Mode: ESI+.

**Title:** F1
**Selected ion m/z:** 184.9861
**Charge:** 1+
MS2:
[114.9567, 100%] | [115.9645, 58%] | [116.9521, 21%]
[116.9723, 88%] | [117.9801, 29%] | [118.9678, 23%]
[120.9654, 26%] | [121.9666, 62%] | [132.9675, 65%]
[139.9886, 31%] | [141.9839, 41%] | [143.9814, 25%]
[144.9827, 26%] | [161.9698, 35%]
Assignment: Reads as inorganic or metal-containing ion. (p = 0.80). Observed at 7.3 min.

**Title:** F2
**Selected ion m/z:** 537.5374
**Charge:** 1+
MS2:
[281.2955, 31%] <C18H37N2+> | [282.2795, 100%] <C18H36NO+> | [283.2829, 20%]
[299.3060, 22%] <C18H39N2O+> | [300.3095, 4%]
Assignment: [M+H]+ of C34H68N2O2; a weak lead is N-[2-(hexadecanoylamino)ethyl]hexadecanamide, CCCCCCCCCCCCCCCC(=O)NCCNC(=O)CCCCCCCCCCCCCCC or something close to it. (p = 0.68). Observed at 7.3 min.
Structure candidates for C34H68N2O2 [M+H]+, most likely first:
- N-[2-(hexadecanoylamino)ethyl]hexadecanamide, CCCCCCCCCCCCCCCC(=O)NCCNC(=O)CCCCCCCCCCCCCCC 0.68
- none of these 0.32

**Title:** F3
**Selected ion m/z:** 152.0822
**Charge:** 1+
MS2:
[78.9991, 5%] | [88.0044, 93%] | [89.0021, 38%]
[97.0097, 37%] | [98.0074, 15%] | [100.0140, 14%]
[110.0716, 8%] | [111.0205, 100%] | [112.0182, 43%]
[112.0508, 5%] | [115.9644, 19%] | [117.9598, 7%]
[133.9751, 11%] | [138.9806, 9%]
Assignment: Best ion formula, uncertain: C7H10N3O+. A better scan would help confirm this. Some main peaks are unassigned, so the spectrum may be mixed. Observed at 7.3 min.

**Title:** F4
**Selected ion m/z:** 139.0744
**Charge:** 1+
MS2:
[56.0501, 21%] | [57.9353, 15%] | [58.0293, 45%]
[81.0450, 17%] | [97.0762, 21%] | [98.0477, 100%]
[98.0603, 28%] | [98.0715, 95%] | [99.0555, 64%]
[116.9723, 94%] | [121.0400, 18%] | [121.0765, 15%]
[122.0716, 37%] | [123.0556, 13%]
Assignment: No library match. Formula: undetermined. Small ions: 123.0556 C6H7N2O+, 122.0716 C6H8N3+, 99.0555 C4H7N2O+, 98.0715 C4H8N3+, 98.0603 C5H8NO+, 97.0762 C5H9N2+, 81.0450 C4H5N2+. Observed at 7.3 min.

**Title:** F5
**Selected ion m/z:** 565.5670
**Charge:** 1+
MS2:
[281.2954, 29%] <C18H37N2+> | [282.2795, 100%] <C18H36NO+> | [283.2829, 20%]
[299.3061, 20%] <C18H39N2O+> | [300.3094, 5%] | [309.3267, 28%] <C20H41N2+>
[310.3109, 94%] <C20H40NO+> | [311.3142, 22%] | [327.3372, 18%] <C20H43N2O+>
[328.3408, 5%] | [565.5671, 6%] <precursor>
Assignment: Likely N-[2-(hexadecanoylamino)ethyl]octadecanamide, CCCCCCCCCCCCCCCCCC(=O)NCCNC(=O)CCCCCCCCCCCCCCC or a close isomer (C36H72N2O2, [M+H]+). (p = 0.73). Observed at 7.3 min.
Structure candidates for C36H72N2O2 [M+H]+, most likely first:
- N-[2-(hexadecanoylamino)ethyl]octadecanamide, CCCCCCCCCCCCCCCCCC(=O)NCCNC(=O)CCCCCCCCCCCCCCC 0.73
- none of these 0.27

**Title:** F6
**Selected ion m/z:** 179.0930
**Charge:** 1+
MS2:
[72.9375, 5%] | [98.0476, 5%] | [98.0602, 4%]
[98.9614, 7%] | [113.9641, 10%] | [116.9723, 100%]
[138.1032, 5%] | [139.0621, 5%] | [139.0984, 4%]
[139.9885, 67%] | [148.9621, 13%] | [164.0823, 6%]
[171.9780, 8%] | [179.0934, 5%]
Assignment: Best ion formula, uncertain: C8H11N4O+. This ion alone may not settle the call. Some main peaks are unassigned, so the spectrum may be mixed. Observed at 7.3 min.

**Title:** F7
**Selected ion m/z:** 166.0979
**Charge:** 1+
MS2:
[83.0606, 8%] <C4H7N2+> | [120.0812, 7%] | [124.0875, 100%] <C6H10N3+>
[125.0715, 18%] <C6H9N2O+> | [125.0827, 61%] | [125.0902, 12%]
[125.9728, 4%] | [126.0667, 19%] <C5H8N3O+> | [149.0714, 13%] <C8H9N2O+>
[150.0667, 7%] <C7H8N3O+> | [150.1030, 4%] | [166.0979, 26%] <precursor>
Assignment: Likely formula C8H11N3O ([M+H]+, ion C8H12N3O+). (p = 0.87). Observed at 7.4 min.
Structure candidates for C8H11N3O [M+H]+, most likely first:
- N-(2,5-dimethylpyrimidin-4-yl)acetamide, CC(=O)Nc1nc(C)ncc1C (in silico) 0.09
- CC(=O)Nc1cnc(C)nc1C (in silico) 0.04
- CC(=O)Nc1nc(C)cnc1C (in silico) 0.04
- none of these 0.83

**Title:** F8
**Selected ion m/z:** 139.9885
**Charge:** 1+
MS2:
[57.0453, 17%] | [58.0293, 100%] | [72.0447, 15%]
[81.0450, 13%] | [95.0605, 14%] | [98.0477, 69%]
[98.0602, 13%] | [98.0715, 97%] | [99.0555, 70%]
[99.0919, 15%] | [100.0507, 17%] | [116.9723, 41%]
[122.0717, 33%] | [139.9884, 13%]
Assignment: Reads as inorganic or metal-containing ion. A better scan would help confirm this. (p = 0.73). Observed at 7.4 min.

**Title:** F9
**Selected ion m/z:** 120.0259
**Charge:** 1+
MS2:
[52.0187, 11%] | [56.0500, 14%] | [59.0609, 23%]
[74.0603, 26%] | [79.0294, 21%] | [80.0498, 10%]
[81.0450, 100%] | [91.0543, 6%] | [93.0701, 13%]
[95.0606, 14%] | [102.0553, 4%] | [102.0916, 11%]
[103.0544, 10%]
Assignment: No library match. Formula: undetermined. Observed at 7.4 min.

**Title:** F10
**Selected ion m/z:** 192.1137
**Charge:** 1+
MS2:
[110.0716, 39%] <C5H8N3+> | [123.9649, 66%] | [124.0875, 32%] <C6H10N3+>
[128.0198, 67%] | [129.9331, 55%] | [135.0447, 38%]
[150.1030, 63%] <C8H12N3+> | [151.0871, 67%] <C8H11N2O+> | [151.0983, 79%]
[152.0822, 97%] <C7H10N3O+> | [152.9488, 34%] | [175.0871, 35%] <C10H11N2O+>
[176.0825, 40%] <C9H10N3O+> | [192.1139, 100%] <precursor>
Assignment: Best ion formula, uncertain: C10H14N3O+. The call may need more than this one scan. (p = 0.75). Observed at 7.4 min.

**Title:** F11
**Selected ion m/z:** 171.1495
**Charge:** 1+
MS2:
[55.0548, 4%] <C4H7+> | [59.0609, 5%] <C2H7N2+> | [70.0655, 4%] <C4H8N+>
[72.0448, 50%] <C3H6NO+> | [83.0858, 12%] <C6H11+> | [84.0446, 8%] <C4H6NO+>
[86.0966, 14%] <C5H12N+> | [89.0711, 77%] <C3H9N2O+> | [112.0760, 7%] <C6H10NO+>
[130.0505, 6%] | [130.0616, 10%] | [130.0868, 4%]
[132.1024, 5%] | [171.1495, 100%] <precursor>
Assignment: Likely formula C9H18N2O ([M+H]+, ion C9H19N2O+). (p = 0.89). Observed at 7.4 min.
Structure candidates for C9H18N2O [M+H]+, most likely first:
- 3-Cyclohexyl-1,1-dimethylurea, CN(C)C(=O)NC1CCCCC1 0.45
- none of these 0.55

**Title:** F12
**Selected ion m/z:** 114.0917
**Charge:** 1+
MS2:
[58.0657, 4%] <C3H8N+> | [59.0371, 9%] | [59.0609, 9%]
[70.0655, 8%] <C4H8N+> | [72.0447, 5%] <C3H6NO+> | [72.0811, 5%] <C4H10N+>
[73.0764, 10%] | [74.0604, 6%] <C3H8NO+> | [74.0967, 5%]
[83.0606, 12%] | [86.0602, 12%] <C4H8NO+> | [91.0574, 3%]
[96.0444, 3%] | [114.0917, 100%] <precursor>
Assignment: Likely formula C6H11NO ([M+H]+, ion C6H12NO+). (p = 0.77). Observed at 7.4 min.
Structure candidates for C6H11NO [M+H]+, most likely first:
- Caprolactam, OC1=NCCCCC1 0.48
- 3-iminohexan-2-one, CCCC(=N)C(C)=O 0.06
- none of these 0.46

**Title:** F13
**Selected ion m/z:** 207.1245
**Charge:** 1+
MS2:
[115.9644, 100%] | [117.9598, 29%] | [124.0874, 25%] <C6H10N3+>
[133.9751, 30%] | [148.0874, 18%] <C8H10N3+> | [149.0713, 47%] <C8H9N2O+>
[150.0665, 20%] <C7H8N3O+> | [150.1029, 18%] <C8H12N3+> | [156.9908, 18%]
[165.1138, 79%] <C8H13N4+> | [166.0978, 52%] <C8H12N3O+> | [167.0930, 17%] <C7H11N4O+>
[190.0983, 17%] <C10H12N3O+> | [207.1246, 23%] <precursor>
Assignment: Composition C10H15N4O+; not identified further. A better scan would help confirm this. (p = 0.97). Observed at 7.4 min.

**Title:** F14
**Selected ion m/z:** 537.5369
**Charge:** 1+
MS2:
[281.2954, 28%] <C18H37N2+> | [282.2795, 100%] <C18H36NO+> | [283.2829, 20%]
[299.3061, 21%] <C18H39N2O+> | [300.3096, 4%]
Assignment: [M+H]+ of C34H68N2O2; a weak lead is N-[2-(hexadecanoylamino)ethyl]hexadecanamide, CCCCCCCCCCCCCCCC(=O)NCCNC(=O)CCCCCCCCCCCCCCC or something close to it. (p = 0.68). Observed at 7.4 min.
Structure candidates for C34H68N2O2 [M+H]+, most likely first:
- N-[2-(hexadecanoylamino)ethyl]hexadecanamide, CCCCCCCCCCCCCCCC(=O)NCCNC(=O)CCCCCCCCCCCCCCC 0.68
- none of these 0.32

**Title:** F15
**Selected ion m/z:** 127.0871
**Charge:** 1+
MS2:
[58.0657, 35%] <C3H8N+> | [59.0609, 63%] <C2H7N2+> | [69.0339, 23%] <C4H5O+>
[70.0655, 35%] <C4H8N+> | [81.0450, 45%] <C4H5N2+> | [82.0653, 32%] <C5H8N+>
[85.0398, 28%] <C3H5N2O+> | [85.0762, 43%] <C4H9N2+> | [86.0602, 54%] <C4H8NO+>
[87.0555, 36%] <C3H7N2O+> | [88.0758, 36%] <C4H10NO+> | [109.0764, 17%] <C6H9N2+>
[111.0920, 100%] | [127.0870, 48%] <precursor>
Assignment: Composition C6H11N2O+; not identified further. (p = 0.97). Observed at 7.5 min.

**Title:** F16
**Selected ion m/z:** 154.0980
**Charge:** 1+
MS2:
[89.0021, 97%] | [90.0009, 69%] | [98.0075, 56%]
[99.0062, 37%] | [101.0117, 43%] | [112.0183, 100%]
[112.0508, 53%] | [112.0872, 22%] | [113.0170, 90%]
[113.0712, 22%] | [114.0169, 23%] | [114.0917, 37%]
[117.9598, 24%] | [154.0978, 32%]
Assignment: Composition C7H12N3O+; not identified further. Some main peaks are unassigned, so the spectrum may be mixed. Observed at 7.5 min.

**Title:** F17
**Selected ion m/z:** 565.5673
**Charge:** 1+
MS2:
[281.2955, 30%] <C18H37N2+> | [282.2796, 100%] <C18H36NO+> | [283.2829, 19%]
[299.3060, 22%] <C18H39N2O+> | [309.3268, 29%] <C20H41N2+> | [310.3110, 97%] <C20H40NO+>
[311.3142, 23%] | [327.3373, 20%] <C20H43N2O+> | [328.3409, 5%]
[565.5676, 7%] <precursor>
Assignment: Likely N-[2-(hexadecanoylamino)ethyl]octadecanamide, CCCCCCCCCCCCCCCCCC(=O)NCCNC(=O)CCCCCCCCCCCCCCC or a close isomer (C36H72N2O2, [M+H]+). Likely class: Fatty Acyls. (p = 0.73). Observed at 7.5 min.
Structure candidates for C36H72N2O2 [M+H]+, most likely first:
- N-[2-(hexadecanoylamino)ethyl]octadecanamide, CCCCCCCCCCCCCCCCCC(=O)NCCNC(=O)CCCCCCCCCCCCCCC 0.73
- none of these 0.27

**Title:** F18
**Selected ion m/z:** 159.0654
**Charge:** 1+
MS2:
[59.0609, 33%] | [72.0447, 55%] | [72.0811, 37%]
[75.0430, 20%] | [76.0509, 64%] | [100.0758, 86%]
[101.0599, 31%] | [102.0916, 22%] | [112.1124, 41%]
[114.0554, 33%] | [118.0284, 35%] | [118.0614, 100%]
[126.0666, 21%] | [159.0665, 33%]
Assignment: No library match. Formula: undetermined. Small ions: 126.0666 C5H8N3O+, 114.0554 C5H8NO2+, 101.0599 C5H9O2+. Observed at 7.5 min.

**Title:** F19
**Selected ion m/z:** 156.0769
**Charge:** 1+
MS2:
[59.0608, 22%] <C2H7N2+> | [70.0655, 20%] <C4H8N+> | [91.0007, 22%]
[98.0476, 53%] | [98.0602, 37%] <C5H8NO+> | [99.0555, 16%] <C4H7N2O+>
[110.0716, 100%] <C5H8N3+> | [113.0712, 58%] <C5H9N2O+> | [114.0169, 21%]
[114.0666, 45%] <C4H8N3O+> | [114.0917, 51%] | [115.0869, 19%]
[139.0692, 19%] | [139.0747, 40%] <C6H9N3O+•>
Assignment: Likely formula C6H9N3O2 ([M+H]+, ion C6H10N3O2+). (p = 0.71). Observed at 7.5 min.

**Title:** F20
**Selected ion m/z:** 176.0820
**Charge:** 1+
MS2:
[88.0217, 25%] | [95.0241, 8%] <C4H3N2O+> | [95.0604, 8%] <C5H7N2+>
[133.0765, 7%] <C8H9N2+> | [134.0718, 28%] <C7H8N3+> | [135.0670, 16%]
[135.0921, 14%] | [136.0514, 10%] <C6H6N3O+> | [136.0627, 9%] <C7H8N2O+•>
[136.0759, 10%] <C8H10NO+> | [136.0875, 27%] | [137.0464, 20%]
[148.0874, 8%] <C8H10N3+> | [176.0824, 100%] <precursor>
Assignment: Best ion formula, uncertain: C9H10N3O+. (p = 0.52). Observed at 7.5 min.

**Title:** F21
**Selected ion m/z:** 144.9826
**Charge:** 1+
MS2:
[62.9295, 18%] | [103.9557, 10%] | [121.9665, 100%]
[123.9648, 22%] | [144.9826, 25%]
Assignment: Reads as inorganic or metal-containing ion. (p = 0.80). Observed at 7.5 min.

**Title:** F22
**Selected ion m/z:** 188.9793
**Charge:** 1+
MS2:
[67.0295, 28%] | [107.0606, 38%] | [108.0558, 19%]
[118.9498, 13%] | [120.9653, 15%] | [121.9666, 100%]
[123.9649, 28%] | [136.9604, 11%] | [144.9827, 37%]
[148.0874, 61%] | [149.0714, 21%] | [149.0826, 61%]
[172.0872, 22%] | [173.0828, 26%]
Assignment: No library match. Formula: undetermined. Observed at 7.6 min.

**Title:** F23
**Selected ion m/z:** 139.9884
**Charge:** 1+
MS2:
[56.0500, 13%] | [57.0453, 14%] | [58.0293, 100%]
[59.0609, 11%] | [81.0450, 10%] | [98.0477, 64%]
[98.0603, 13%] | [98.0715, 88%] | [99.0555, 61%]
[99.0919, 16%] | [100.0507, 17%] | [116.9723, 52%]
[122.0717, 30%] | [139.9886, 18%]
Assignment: Reads as inorganic or metal-containing ion. A better scan would help confirm this. (p = 0.78). Observed at 7.6 min.

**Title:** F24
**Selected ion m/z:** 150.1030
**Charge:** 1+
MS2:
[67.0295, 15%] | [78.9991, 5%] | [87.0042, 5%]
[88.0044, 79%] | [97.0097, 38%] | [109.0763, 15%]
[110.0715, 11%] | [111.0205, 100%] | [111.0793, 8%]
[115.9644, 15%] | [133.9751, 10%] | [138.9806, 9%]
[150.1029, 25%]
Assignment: Composition C8H12N3+; not identified further. A better scan would help confirm this. Some main peaks are unassigned, so the spectrum may be mixed. Observed at 7.6 min.

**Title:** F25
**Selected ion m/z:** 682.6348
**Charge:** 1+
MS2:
[59.0496, 31%] <C3H7O+> | [60.0449, 100%] <C2H6NO+> | [67.0546, 14%] <C5H7+>
[69.0703, 12%] <C5H9+> | [81.0701, 14%] <C6H9+> | [95.0856, 17%] <C7H11+>
[121.1017, 11%] <C9H13+> | [262.2532, 57%] <C18H32N+> | [263.2375, 14%] <C18H31O+>
[280.2638, 50%] <C18H34NO+> | [281.2674, 11%] | [298.2746, 21%] <C18H36NO2+>
[664.6248, 21%] <C42H82NO4+> | [665.6266, 16%]
Assignment: Likely formula C42H83NO5 ([M+H]+, ion C42H84NO5+). (p = 0.98). Observed at 7.6 min.

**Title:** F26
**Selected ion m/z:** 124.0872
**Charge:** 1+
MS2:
[82.0528, 20%] | [83.0562, 2%] | [83.0606, 5%] <C4H7N2+>
[84.0446, 8%] | [107.0607, 3%] <C6H7N2+> | [124.0874, 100%] <precursor>
Assignment: Likely formula C6H9N3 ([M+H]+, ion C6H10N3+). (p = 0.89). Observed at 7.6 min.
Structure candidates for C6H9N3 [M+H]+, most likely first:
- 6-methyl-7,7a-dihydro-1H-imidazo[1,2-b]pyrazole, CC1=NN2C=CNC2C1 0.06
- N-(2H-pyrimidin-1-yl)ethanimine, CC=NN1C=CC=NC1 0.05
- 2-(1H-imidazol-5-yl)prop-2-en-1-amine, C=C(CN)c1cnc[nH]1 0.04
- none of these 0.85

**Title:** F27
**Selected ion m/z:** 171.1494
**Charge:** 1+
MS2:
[55.0548, 5%] <C4H7+> | [59.0609, 4%] <C2H7N2+> | [72.0447, 51%] <C3H6NO+>
[83.0857, 12%] <C6H11+> | [84.0446, 6%] <C4H6NO+> | [86.0966, 8%] <C5H12N+>
[89.0711, 77%] <C3H9N2O+> | [112.0395, 3%] | [112.0760, 8%] <C6H10NO+>
[114.0553, 3%] | [114.0917, 4%] <C6H12NO+> | [130.0505, 6%]
[130.0616, 10%] | [171.1495, 100%] <precursor>
Assignment: Likely formula C9H18N2O ([M+H]+, ion C9H19N2O+). (p = 0.86). Observed at 7.6 min.
Structure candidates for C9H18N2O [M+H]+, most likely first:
- 3-Cyclohexyl-1,1-dimethylurea, CN(C)C(=O)NC1CCCCC1 0.27
- none of these 0.73

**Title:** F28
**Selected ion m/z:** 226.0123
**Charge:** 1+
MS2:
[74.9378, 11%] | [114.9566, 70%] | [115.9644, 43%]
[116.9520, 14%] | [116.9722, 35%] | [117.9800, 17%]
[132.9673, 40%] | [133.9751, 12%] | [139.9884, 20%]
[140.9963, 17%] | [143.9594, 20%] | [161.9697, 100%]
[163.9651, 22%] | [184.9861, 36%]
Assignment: Reads as inorganic or metal-containing ion. (p = 0.80). Observed at 7.6 min.

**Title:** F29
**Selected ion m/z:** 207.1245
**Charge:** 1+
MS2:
[115.9644, 100%] | [117.9598, 23%] | [124.0874, 31%] <C6H10N3+>
[133.9752, 28%] | [148.0873, 19%] <C8H10N3+> | [149.0713, 44%] <C8H9N2O+>
[150.0666, 20%] <C7H8N3O+> | [150.1028, 17%] <C8H12N3+> | [156.9909, 17%]
[165.1138, 73%] <C8H13N4+> | [166.0978, 51%] <C8H12N3O+> | [167.0931, 13%] <C7H11N4O+>
[190.0980, 20%] <C10H12N3O+> | [207.1246, 22%] <precursor>
Assignment: Composition C10H15N4O+; not identified further. A better scan would help confirm this. (p = 0.97). Observed at 7.6 min.

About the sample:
Species: Mus musculus
Instrument: Q-Exactive
Preparation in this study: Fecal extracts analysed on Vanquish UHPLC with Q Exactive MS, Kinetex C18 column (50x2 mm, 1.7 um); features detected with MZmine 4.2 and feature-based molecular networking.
Material: feces
Genotype: Apoe knockout
Title: ApoEKO IHC mousegut
